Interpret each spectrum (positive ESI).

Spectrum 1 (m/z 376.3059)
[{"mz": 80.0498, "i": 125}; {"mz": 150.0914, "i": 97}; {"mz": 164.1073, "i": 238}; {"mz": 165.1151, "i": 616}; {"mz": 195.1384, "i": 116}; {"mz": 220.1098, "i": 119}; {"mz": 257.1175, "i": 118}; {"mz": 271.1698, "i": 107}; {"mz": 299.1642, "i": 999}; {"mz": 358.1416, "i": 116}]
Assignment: Best ion formula, uncertain: C20H42NO5+. A better scan would help confirm this. It comes off at 3.7 min.

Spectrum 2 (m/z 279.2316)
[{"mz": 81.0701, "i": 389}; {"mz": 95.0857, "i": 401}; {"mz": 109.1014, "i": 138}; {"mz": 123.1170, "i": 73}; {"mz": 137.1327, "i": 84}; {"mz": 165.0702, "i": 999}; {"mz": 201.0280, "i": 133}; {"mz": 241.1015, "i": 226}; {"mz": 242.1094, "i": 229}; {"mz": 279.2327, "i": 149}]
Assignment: Best ion formula, uncertain: C18H31O2+. It comes off at 3.7 min.

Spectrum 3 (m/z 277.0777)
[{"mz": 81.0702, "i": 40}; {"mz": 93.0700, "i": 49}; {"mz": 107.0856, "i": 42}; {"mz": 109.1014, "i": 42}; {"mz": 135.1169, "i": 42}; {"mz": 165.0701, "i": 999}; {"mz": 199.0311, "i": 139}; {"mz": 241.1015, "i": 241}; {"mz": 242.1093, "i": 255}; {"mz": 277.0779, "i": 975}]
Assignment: [M+H-H2O]+ of C19H15ClO; best candidate, uncertain: (2-Chlorophenyl)diphenylmethanol, OC(c1ccccc1)(c1ccccc1)c1ccccc1Cl. Likely class: Triphenyl compounds. Confidence 0.67. It comes off at 3.8 min.
Assigned peaks: 277.0779 = C19H14Cl+ (precursor); 242.1093 = C19H14+•; 241.1015 = C19H13+ (HCl lost); 199.0311 = C13H8Cl+ (C6H6 lost); 165.0701 = C13H9+; 93.0700 = C7H9+
Structure candidates for C19H15ClO [M+H-H2O]+, most likely first: (2-Chlorophenyl)diphenylmethanol, OC(c1ccccc1)(c1ccccc1)c1ccccc1Cl (67%); (4-chlorophenyl)-diphenylmethanol, OC(c1ccccc1)(c1ccccc1)c1ccc(Cl)cc1 (3%); none of these (30%)

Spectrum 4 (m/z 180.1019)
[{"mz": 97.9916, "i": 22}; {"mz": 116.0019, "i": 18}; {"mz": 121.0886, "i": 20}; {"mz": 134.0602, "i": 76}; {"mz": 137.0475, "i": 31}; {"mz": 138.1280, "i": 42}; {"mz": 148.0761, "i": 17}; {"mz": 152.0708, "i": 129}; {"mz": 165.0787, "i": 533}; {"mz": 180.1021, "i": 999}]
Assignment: [M+H]+ of C10H13NO2; best candidate, uncertain: ethyl 4-(methylamino)benzoate, CCOC(=O)c1ccc(NC)cc1. Likely class: Benzene and substituted derivatives. Confidence 0.62. It comes off at 3.8 min.
Assigned peaks: 180.1021 = C10H14NO2+ (precursor); 165.0787 = C9H11NO2+•; 152.0708 = C8H10NO2+ (C2H4 lost); 134.0602 = C8H8NO+ (C2H6O lost)
Structure candidates for C10H13NO2 [M+H]+, most likely first: ethyl 4-(methylamino)benzoate, CCOC(=O)c1ccc(NC)cc1 (62%); methyl 4-(dimethylamino)benzoate, COC(=O)c1ccc(N(C)C)cc1 (4%); none of these (34%)

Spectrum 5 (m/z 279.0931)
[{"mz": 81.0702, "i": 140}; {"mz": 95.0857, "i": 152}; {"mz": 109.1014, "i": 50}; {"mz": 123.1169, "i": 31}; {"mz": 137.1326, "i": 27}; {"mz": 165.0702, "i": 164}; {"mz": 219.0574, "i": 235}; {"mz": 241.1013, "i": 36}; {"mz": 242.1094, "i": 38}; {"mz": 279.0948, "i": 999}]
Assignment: Ion formula C18H16OP+; adduct and structure open. It comes off at 3.8 min.

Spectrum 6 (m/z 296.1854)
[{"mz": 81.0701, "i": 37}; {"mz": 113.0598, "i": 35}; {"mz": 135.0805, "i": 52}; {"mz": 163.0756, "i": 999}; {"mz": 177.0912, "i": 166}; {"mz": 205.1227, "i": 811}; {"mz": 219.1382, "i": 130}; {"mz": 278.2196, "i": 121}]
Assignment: Best ion formula, uncertain: C16H26NO4+. Confidence 0.84. It comes off at 3.9 min.
Assigned peaks: 219.1382 = C14H19O2+ (C2H7NO2 lost); 205.1227 = C13H17O2+ (C3H9NO2 lost); 177.0912 = C11H13O2+; 163.0756 = C10H11O2+; 135.0805 = C9H11O+

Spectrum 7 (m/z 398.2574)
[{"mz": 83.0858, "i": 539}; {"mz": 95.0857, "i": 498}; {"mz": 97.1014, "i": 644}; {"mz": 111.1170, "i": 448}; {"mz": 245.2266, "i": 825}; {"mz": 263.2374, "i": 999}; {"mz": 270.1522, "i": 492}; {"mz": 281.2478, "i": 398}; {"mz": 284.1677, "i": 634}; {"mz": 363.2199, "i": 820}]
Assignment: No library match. Formula: undetermined. Neutral losses: H2O + NH3 to 363.2199. Small ions: 111.1170 C8H15+, 97.1014 C7H13+, 95.0857 C7H11+, 83.0858 C6H11+. It comes off at 3.9 min.

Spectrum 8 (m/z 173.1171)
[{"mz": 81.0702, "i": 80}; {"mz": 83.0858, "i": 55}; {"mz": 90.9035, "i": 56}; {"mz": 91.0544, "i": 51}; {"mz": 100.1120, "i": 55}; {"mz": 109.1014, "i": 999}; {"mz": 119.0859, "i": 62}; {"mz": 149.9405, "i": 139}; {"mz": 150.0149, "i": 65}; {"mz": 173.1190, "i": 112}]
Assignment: Likely formula C9H16O3 ([M+H]+, ion C9H17O3+). Confidence 0.84. It comes off at 3.9 min.
Assigned peaks: 173.1190 = C9H17O3+ (precursor); 119.0859 = C9H11+ (3 H2O lost); 109.1014 = C8H13+ (CH2O2 + H2O lost); 91.0544 = C7H7+ (C2H10O3 lost); 83.0858 = C6H11+ (C3H6O3 lost); 81.0702 = C6H9+ (C3H8O3 lost)

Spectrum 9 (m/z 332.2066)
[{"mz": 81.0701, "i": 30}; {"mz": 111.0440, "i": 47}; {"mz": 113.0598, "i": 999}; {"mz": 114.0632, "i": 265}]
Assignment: Likely formula C16H26O6 ([M+NH4]+, ion C16H30NO6+). A better scan would help confirm this. Confidence 0.92. It comes off at 4.0 min.
Assigned peaks: 113.0598 = C6H9O2+; 111.0440 = C6H7O2+

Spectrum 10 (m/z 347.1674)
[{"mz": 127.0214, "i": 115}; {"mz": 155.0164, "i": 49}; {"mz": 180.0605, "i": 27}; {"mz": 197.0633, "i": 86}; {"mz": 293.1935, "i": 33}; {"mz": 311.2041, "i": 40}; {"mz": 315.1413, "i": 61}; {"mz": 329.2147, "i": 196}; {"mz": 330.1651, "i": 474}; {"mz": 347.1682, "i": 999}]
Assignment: Best ion formula, uncertain: C20H27O3S+. Confidence 0.53. It comes off at 4.0 min.
Assigned peaks: 347.1682 = C20H27O3S+ (precursor); 330.1651 = C20H26O2S+•; 315.1413 = C19H23O2S+ (CH4O lost); 197.0633 = C10H13O2S+; 155.0164 = C7H7O2S+; 127.0214 = C6H7OS+
Structure candidates for C20H26O3S [M+H]+, most likely first: Cc1cc(O)c(C(C)C)cc1S(=O)c1cc(C(C)C)c(O)cc1C (in silico) (12%); none of these (88%)

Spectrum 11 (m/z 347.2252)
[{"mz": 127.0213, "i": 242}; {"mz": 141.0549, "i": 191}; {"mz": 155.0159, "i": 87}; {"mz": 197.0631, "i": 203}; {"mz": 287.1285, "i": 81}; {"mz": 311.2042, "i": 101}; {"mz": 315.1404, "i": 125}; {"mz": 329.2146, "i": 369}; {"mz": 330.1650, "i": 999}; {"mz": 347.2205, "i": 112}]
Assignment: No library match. Formula: undetermined. Neutral losses: H2O to 329.2146, 2 H2O to 311.2042. Small ions: 141.0549 C7H9O3+. It comes off at 4.0 min.

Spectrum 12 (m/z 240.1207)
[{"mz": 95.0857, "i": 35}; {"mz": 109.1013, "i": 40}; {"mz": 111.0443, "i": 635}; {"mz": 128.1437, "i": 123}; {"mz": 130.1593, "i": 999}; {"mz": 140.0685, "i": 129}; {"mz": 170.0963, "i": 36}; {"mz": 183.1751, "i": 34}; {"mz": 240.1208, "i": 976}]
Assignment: Best ion formula, uncertain: C10H19NNaO4+. A better scan would help confirm this. It comes off at 4.0 min.

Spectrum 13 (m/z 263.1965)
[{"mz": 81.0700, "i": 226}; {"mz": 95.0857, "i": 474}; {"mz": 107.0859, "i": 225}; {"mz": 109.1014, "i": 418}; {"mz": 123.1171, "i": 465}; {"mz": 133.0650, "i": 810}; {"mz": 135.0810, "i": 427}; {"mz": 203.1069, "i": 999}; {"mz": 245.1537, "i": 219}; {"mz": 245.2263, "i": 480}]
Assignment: Best ion formula, uncertain: C13H23N6+. The call may need more than this one scan. It comes off at 4.0 min.

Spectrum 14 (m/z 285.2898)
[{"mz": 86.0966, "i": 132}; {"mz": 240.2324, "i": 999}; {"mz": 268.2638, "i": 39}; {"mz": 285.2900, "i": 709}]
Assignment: [M+H]+ of C17H36N2O; probably N-[3-(Dimethylamino)propyl]dodecanamide, CCCCCCCCCCCC(=O)NCCCN(C)C or a near isomer. Likely class: Fatty Acyls. Confidence 0.88. It comes off at 4.0 min.
Assigned peaks: 285.2900 = C17H37N2O+ (precursor); 240.2324 = C15H30NO+ (C2H7N lost); 86.0966 = C5H12N+
Structure candidates for C17H36N2O [M+H]+, most likely first: N-[3-(Dimethylamino)propyl]dodecanamide, CCCCCCCCCCCC(=O)NCCCN(C)C (88%); none of these (12%)

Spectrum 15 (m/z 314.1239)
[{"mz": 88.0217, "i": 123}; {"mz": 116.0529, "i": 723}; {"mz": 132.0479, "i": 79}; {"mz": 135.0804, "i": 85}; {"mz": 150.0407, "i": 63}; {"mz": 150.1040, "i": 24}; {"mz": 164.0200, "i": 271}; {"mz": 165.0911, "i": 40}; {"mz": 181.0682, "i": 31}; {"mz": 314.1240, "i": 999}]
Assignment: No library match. Tentative formulas, best first: C15H24NO2S2+, score 0.79. The first would be C15H23NO2S2 as [M+H]+. Assuming C15H24NO2S2+: fragment formulas: 181.0682 C10H13OS+, 165.0911 C10H13O2+, 164.0200 C5H10NOS2+, 150.0407 C5H12NS2+, 135.0804 C9H11O+, 132.0479 C5H10NOS+, 116.0529 C5H10NS+, 88.0217 C3H6NS+. It comes off at 4.1 min.

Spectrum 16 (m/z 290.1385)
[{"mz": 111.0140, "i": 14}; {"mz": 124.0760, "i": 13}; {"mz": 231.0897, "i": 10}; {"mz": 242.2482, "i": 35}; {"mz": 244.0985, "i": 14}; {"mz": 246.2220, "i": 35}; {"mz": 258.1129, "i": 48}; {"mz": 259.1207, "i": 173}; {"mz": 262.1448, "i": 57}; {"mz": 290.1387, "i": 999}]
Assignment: Best ion formula, uncertain: C16H20NO4+. Confidence 0.59. It comes off at 4.1 min.
Assigned peaks: 290.1387 = C16H20NO4+ (precursor); 262.1448 = C15H20NO3+ (CO lost); 259.1207 = C15H17NO3+•; 258.1129 = C15H16NO3+ (CH4O lost); 124.0760 = C7H10NO+

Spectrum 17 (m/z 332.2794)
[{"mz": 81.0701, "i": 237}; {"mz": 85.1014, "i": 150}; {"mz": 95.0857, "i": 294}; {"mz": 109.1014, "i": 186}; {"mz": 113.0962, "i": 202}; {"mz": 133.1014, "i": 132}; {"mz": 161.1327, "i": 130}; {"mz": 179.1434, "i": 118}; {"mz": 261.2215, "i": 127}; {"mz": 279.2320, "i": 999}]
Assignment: Likely formula C18H34O4 ([M+NH4]+, ion C18H38NO4+). Confidence 0.95. It comes off at 4.1 min.
Assigned peaks: 279.2320 = C18H31O2+ (2 H2O + NH3 lost); 261.2215 = C18H29O+ (H9NO3 lost); 179.1434 = C12H19O+; 161.1327 = C12H17+; 133.1014 = C10H13+; 113.0962 = C7H13O+; 109.1014 = C8H13+; 95.0857 = C7H11+; 85.1014 = C6H13+; 81.0701 = C6H9+

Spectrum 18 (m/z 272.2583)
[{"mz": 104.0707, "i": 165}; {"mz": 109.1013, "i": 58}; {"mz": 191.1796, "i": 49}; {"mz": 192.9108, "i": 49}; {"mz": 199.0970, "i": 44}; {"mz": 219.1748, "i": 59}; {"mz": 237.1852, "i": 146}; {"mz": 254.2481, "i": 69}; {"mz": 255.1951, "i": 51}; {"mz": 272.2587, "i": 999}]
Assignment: Ion formula C16H34NO2+; adduct and structure open. A better scan would help confirm this. Confidence 0.97. It comes off at 4.1 min.
Assigned peaks: 272.2587 = C16H34NO2+ (precursor); 254.2481 = C16H32NO+ (H2O lost); 191.1796 = C14H23+ (C2H11NO2 lost); 109.1013 = C8H13+; 104.0707 = C4H10NO2+

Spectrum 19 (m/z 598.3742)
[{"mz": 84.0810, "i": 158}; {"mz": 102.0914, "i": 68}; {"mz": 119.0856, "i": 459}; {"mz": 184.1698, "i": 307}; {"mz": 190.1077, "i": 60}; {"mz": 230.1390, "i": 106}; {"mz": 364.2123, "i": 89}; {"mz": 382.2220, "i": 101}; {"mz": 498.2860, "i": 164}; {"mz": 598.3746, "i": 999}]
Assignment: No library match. Tentative formulas, best first: C35H52NO7+, score 0.75. Assuming C35H52NO7+: fragment formulas: 498.2860 C29H40NO6+, 382.2220 C20H32NO6+, 364.2123 C20H30NO5+, 230.1390 C11H20NO4+, 190.1077 C8H16NO4+, 184.1698 C11H22NO+, 119.0856 C9H11+. It comes off at 4.2 min.

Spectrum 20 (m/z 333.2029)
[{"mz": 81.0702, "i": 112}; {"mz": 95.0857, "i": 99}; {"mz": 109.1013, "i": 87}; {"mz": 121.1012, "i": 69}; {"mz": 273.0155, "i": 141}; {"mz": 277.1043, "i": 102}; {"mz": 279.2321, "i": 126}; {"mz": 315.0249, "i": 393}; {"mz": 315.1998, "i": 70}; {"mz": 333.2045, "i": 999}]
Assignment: Ion formula C18H30NaO4+; adduct and structure open. A better scan would help confirm this. It comes off at 4.2 min.

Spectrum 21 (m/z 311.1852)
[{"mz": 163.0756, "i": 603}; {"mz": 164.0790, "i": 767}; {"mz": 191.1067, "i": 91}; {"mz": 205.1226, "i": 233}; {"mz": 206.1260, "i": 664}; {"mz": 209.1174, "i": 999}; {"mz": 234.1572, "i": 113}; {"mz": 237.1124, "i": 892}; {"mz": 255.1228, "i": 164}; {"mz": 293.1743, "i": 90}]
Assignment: Likely formula C17H26O5 ([M+H]+, ion C17H27O5+). A better scan would help confirm this. Confidence 0.83. It comes off at 4.2 min.
Assigned peaks: 293.1743 = C17H25O4+ (H2O lost); 255.1228 = C13H19O5+ (C4H8 lost); 237.1124 = C13H17O4+ (C4H10O lost); 209.1174 = C12H17O3+; 205.1226 = C13H17O2+; 191.1067 = C12H15O2+; 163.0756 = C10H11O2+

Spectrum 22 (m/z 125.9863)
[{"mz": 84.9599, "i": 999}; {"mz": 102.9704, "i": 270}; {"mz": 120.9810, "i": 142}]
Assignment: Likely calcium adduct ion: CaC3H4NO2+. Confidence 0.65. It comes off at 4.2 min.

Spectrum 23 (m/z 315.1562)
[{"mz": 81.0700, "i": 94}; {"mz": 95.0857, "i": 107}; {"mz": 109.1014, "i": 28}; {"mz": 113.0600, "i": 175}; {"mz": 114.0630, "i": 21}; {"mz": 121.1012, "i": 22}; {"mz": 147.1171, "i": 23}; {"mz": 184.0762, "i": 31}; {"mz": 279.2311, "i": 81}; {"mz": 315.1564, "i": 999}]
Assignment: Best ion formula, uncertain: C17H24NaO4+. Confidence 0.55. It comes off at 4.2 min.
Assigned peaks: 315.1564 = C17H24NaO4+ (precursor); 147.1171 = C11H15+; 121.1012 = C9H13+; 113.0600 = C6H9O2+; 109.1014 = C8H13+; 95.0857 = C7H11+; 81.0700 = C6H9+

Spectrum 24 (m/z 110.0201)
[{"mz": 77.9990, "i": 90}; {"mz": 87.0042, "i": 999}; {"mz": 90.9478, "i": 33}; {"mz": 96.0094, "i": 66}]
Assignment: Likely magnesium adduct ion: MgC2H4N3O+. Confidence 0.92. It comes off at 4.3 min.

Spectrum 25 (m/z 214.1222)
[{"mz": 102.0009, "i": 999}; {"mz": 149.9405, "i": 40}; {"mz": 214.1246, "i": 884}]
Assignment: Ion formula C14H16NO+; adduct and structure open. A better scan would help confirm this. It comes off at 4.3 min.

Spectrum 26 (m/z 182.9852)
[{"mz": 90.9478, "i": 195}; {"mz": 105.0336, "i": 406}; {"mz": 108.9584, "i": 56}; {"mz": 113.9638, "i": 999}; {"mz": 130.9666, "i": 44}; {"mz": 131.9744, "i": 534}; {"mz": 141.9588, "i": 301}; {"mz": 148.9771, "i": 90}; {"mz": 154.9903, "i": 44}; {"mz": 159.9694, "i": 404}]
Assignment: Reads as inorganic or metal-containing ion. Confidence 0.80. It comes off at 4.3 min.

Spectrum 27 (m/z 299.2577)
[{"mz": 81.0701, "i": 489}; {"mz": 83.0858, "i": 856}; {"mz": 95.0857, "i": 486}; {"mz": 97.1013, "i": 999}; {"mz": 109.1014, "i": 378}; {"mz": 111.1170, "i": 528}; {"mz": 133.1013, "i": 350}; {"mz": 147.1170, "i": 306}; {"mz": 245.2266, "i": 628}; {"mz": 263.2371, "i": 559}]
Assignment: Likely formula C18H34O3 ([M+H]+, ion C18H35O3+). Confidence 0.80. It comes off at 4.3 min.
Assigned peaks: 263.2371 = C18H31O+ (2 H2O lost); 245.2266 = C18H29+ (3 H2O lost); 147.1170 = C11H15+; 133.1013 = C10H13+; 111.1170 = C8H15+; 109.1014 = C8H13+; 97.1013 = C7H13+; 95.0857 = C7H11+; 83.0858 = C6H11+; 81.0701 = C6H9+
Structure candidates for C18H34O3 [M+H]+, most likely first: FA 18:1+1O, CCCCCCCCC1OC1CCCCCCCC(=O)O (31%); 10-Oxooctadecanoic acid, CCCCCCCCC(=O)CCCCCCCCC(=O)O (5%); 12-Oxooctadecanoic acid, CCCCCCC(=O)CCCCCCCCCCC(=O)O (4%); none of these (60%)

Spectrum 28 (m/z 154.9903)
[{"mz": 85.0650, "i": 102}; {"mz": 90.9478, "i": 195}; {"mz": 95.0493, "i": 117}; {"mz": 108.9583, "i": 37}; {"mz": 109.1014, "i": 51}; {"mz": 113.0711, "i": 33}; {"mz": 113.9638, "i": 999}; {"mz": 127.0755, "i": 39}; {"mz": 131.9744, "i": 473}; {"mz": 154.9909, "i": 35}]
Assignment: Likely iron adduct ion: FeC4H7N2O+. Confidence 0.92. It comes off at 4.3 min.

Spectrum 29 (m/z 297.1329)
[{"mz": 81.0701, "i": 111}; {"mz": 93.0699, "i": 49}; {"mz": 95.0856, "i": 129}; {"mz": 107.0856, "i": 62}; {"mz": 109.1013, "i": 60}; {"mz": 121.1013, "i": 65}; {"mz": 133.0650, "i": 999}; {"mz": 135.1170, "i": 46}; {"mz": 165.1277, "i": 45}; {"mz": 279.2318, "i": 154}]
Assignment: Likely formula C15H20O6 ([M+H]+, ion C15H21O6+). Confidence 0.73. It comes off at 4.4 min.
Assigned peaks: 165.1277 = C11H17O+; 135.1170 = C10H15+; 133.0650 = C9H9O+; 121.1013 = C9H13+; 109.1013 = C8H13+; 107.0856 = C8H11+; 95.0856 = C7H11+; 93.0699 = C7H9+; 81.0701 = C6H9+

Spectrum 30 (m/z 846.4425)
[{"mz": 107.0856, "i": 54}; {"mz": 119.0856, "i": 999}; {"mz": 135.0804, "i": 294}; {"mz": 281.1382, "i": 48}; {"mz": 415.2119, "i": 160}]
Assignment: [2M+NH4]+ of C24H30O6; a weak lead is Dimethyldibenzylidene sorbitol, Cc1ccc(C2OC3COC(c4ccc(C)c(C)c4)OC3C(C(O)CO)O2)cc1C or something close to it. This ion alone may not settle the call. Confidence 0.51. It comes off at 4.5 min.
Assigned peaks: 415.2119 = C24H31O6+; 281.1382 = C15H21O5+; 135.0804 = C9H11O+; 119.0856 = C9H11+; 107.0856 = C8H11+

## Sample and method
Organism or sample type: Homo sapiens
Instrument: Q Exactive
Preparation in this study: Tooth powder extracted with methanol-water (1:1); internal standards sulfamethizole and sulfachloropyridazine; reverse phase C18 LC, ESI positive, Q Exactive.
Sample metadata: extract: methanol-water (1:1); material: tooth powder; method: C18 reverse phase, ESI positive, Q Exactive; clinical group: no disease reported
Data set: phase2 1000 teeth
Keywords: Teeth, Stains
Accession: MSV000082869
